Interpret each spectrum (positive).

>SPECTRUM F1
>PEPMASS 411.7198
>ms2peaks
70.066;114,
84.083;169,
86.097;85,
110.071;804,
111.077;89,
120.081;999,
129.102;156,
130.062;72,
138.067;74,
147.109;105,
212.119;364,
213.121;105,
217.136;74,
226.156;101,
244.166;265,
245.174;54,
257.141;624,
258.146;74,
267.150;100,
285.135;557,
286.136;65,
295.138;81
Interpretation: Small ions: 86.097 C5H12N+, 70.066 C4H8N+. Formula: undetermined. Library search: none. tR 3.9 min.

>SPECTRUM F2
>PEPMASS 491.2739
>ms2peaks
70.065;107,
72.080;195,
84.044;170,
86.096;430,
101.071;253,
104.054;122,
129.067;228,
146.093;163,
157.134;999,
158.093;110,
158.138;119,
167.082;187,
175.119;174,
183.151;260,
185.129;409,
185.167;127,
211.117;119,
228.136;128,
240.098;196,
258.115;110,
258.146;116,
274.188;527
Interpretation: Small ions: 101.071 C4H9N2O+, 86.096 C5H12N+, 72.080 C4H10N+, 70.065 C4H8N+. Often a marker: 86.096 (leucine or isoleucine immonium); isomers are possible. Formula: undetermined. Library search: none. tR 3.7 min.

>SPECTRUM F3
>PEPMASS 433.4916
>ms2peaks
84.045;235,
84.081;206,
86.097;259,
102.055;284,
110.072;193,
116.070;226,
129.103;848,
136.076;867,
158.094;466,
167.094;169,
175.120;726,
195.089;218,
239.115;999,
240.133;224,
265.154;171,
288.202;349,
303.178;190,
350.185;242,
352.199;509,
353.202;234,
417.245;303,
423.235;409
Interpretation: Small ions: 116.070 C5H10NO2+, 102.055 C4H8NO2+, 86.097 C5H12N+, 84.081 C5H10N+. Often a marker: 86.097 (leucine or isoleucine immonium), 84.081 (lysine or pipecolate immonium); isomers are possible. Formula: undetermined. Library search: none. tR 3.5 min.

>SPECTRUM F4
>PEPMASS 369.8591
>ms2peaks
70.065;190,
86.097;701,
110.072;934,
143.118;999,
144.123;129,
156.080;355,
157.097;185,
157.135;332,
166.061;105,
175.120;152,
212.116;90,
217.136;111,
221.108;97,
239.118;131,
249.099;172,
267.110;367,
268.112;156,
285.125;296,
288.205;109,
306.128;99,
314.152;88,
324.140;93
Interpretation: Small ions: 86.097 C5H12N+, 70.065 C4H8N+. Often a marker: 86.097 (leucine or isoleucine immonium), 70.065 (proline immonium); isomers are possible. Formula: undetermined. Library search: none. tR 3.8 min.

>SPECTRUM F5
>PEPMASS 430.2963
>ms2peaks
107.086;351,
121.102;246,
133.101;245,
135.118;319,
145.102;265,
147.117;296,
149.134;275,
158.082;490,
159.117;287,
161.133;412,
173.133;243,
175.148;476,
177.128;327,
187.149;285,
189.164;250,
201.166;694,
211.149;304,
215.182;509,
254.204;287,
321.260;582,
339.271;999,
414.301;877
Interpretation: The ion is C26H40NO4+. Class: Steroids and steroid derivatives. This scan alone may not settle the call. Estimated probability 0.93. tR 5.4 min.
Peaks: 107.086 C8H11+; 121.102 C9H13+; 133.101 C10H13+; 135.118 C10H15+; 145.102 C11H13+; 147.117 C11H15+; 149.134 C11H17+; 158.082 C7H12NO3+; 159.117 C12H15+; 161.133 C12H17+; 173.133 C13H17+; 175.148 C13H19+; 177.128 C12H17O+; 187.149 C14H19+; 189.164 C14H21+; 201.166 C15H21+; 211.149 C16H19+; 215.182 C16H23+; 321.260 C24H33+; 339.271 C24H35O+ (loss of C2H5NO3)

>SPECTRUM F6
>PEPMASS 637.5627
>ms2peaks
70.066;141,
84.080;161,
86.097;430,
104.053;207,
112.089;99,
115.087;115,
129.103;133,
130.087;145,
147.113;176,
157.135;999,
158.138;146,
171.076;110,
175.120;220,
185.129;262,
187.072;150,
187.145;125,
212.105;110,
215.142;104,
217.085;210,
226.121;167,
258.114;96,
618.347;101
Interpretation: Small ions: 115.087 C5H11N2O+, 86.097 C5H12N+, 84.080 C5H10N+, 70.066 C4H8N+. Often a marker: 86.097 (leucine or isoleucine immonium), 84.080 (lysine or pipecolate immonium); isomers are possible. Formula: undetermined. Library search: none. tR 4.1 min.

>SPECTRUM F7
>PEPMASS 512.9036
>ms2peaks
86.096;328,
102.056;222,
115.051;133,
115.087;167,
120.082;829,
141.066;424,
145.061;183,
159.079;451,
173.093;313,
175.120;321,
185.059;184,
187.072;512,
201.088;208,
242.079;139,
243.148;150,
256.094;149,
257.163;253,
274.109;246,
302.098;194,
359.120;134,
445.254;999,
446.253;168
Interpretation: Small ions: 145.061 C5H9N2O3+, 120.082 C8H10N+, 115.087 C5H11N2O+, 102.056 C4H8NO2+, 86.096 C5H12N+. Often a marker: 120.082 (phenylalanine immonium), 86.096 (leucine or isoleucine immonium); isomers are possible. Formula: undetermined. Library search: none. tR 3.8 min.

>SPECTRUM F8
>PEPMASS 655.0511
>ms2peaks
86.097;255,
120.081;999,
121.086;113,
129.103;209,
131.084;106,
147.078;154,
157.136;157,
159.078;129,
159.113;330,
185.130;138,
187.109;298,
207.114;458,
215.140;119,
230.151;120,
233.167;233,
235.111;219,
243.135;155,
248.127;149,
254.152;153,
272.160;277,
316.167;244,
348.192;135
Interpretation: Small ions: 120.081 C8H10N+, 86.097 C5H12N+. Often a marker: 120.081 (phenylalanine immonium), 86.097 (leucine or isoleucine immonium); isomers are possible. Formula: undetermined. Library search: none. tR 4.8 min.

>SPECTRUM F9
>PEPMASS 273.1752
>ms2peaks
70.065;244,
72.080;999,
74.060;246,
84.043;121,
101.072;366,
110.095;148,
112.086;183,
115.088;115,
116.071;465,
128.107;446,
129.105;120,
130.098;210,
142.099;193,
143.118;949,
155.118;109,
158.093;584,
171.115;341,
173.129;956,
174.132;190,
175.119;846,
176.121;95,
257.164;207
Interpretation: Small ions: 115.088 C5H11N2O+, 101.072 C4H9N2O+, 74.060 C3H8NO+, 72.080 C4H10N+, 70.065 C4H8N+. Often a marker: 70.065 (proline immonium); isomers are possible. Formula: undetermined. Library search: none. tR 0.8 min.

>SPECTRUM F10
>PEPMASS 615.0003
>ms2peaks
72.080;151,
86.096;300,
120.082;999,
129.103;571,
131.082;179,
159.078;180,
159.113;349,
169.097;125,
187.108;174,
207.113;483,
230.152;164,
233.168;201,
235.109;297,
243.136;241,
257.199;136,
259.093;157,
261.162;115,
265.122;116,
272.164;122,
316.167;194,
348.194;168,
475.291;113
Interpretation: Small ions: 120.082 C8H10N+, 86.096 C5H12N+, 72.080 C4H10N+. Often a marker: 120.082 (phenylalanine immonium), 86.096 (leucine or isoleucine immonium); isomers are possible. Formula: undetermined. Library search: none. tR 4.8 min.

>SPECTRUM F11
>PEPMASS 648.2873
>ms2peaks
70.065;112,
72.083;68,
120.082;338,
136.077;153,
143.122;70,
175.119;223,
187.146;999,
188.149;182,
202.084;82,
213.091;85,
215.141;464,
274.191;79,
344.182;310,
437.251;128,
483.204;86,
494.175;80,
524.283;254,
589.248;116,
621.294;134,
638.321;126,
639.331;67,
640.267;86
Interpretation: Small ions: 120.082 C8H10N+, 70.065 C4H8N+. Often a marker: 120.082 (phenylalanine immonium); isomers are possible. Formula: undetermined. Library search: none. tR 4.4 min.

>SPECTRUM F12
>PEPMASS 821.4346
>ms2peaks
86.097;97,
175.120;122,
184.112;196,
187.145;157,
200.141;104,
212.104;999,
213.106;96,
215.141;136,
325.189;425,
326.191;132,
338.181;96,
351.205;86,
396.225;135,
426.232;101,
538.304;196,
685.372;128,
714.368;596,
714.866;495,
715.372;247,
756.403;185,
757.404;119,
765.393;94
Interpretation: Small ions: 86.097 C5H12N+. Formula: undetermined. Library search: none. tR 5.0 min.

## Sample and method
Source: Homo sapiens
MS platform: maXis
Clinical group: HIV-, Lifetime MDD
Material: blood plasma
Title: HNRC Plasma Samples - HIV+ and Control Patients - U19
